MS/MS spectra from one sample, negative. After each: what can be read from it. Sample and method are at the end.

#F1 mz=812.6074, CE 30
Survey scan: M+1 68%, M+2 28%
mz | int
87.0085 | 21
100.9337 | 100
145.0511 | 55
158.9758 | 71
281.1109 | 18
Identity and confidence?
No confident formula. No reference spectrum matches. Retention time: 1123 s.

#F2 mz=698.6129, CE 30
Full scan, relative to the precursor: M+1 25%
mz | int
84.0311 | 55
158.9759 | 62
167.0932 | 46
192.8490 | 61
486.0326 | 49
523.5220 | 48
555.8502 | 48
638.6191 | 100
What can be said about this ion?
Likely inorganic or metal-containing ion. (p = 0.65). Retention time: 1125 s.

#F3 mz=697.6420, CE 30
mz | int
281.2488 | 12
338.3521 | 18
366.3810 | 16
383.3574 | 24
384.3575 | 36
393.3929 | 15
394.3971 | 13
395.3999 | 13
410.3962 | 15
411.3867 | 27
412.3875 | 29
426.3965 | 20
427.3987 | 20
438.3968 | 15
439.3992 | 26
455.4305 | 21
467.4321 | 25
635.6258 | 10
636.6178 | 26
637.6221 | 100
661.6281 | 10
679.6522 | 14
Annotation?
Losses from the precursor: C2H4O2 to 637.6221. No confident formula. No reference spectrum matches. The spectrum may be mixed. Retention time: 1126 s.

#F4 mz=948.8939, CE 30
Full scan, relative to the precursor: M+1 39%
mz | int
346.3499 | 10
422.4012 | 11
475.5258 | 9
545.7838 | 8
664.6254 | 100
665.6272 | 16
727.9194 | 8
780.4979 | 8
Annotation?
Tentative composition C60H118NO6-. A better scan would help confirm this. (p = 0.71). Retention time: 1126 s.
Peak formulas, by exact mass: m/z 664.6254 C42H82NO4-; m/z 475.5258 C34H67-; m/z 422.4012 C27H52NO2-

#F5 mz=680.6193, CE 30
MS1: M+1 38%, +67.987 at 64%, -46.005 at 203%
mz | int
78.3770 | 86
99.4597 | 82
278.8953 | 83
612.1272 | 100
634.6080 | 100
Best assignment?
Tentative composition C42H82NO5-. Much of the strong signal is not assigned to this ion. Retention time: 1127 s.

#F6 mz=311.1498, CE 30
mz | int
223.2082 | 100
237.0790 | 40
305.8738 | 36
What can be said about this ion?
Tentative composition C16H23O6-. Another ion of the same compound would help confirm this. The spectrum may be mixed. Retention time: 1128 s.

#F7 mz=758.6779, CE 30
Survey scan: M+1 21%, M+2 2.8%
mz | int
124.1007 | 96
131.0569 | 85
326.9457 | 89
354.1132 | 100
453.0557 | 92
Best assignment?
Tentative composition C45H90NO7-. What was isolated is the M+2 isotope of that ion. Retention time: 1129 s.

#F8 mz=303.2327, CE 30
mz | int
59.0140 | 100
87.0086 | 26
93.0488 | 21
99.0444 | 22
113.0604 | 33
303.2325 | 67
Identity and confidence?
Ion C20H31O2-, likely [M-H]- of C20H32O2; structure open. A better scan would help confirm this. (p = 0.75) The spectrum may be mixed. Retention time: 1134 s.
Peak formulas, by exact mass: m/z 303.2325 precursor; m/z 113.0604 C6H9O2-; m/z 99.0444 C5H7O2-; m/z 59.0140 C2H3O2-

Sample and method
Species: Caenorhabditis elegans
Acquired on: Thermo Orbitrap ID-X Tribrid
Run details: medium: NGM plates with OP50, 51 mM NaCl; method: negative mode lipidomics, C18; time: day 1 adult; genotype: osm-8(dr170) ptr-23(dr180) double mutant; material: whole worms (day 1 adults); sample source: C.Elegans tissue
Title: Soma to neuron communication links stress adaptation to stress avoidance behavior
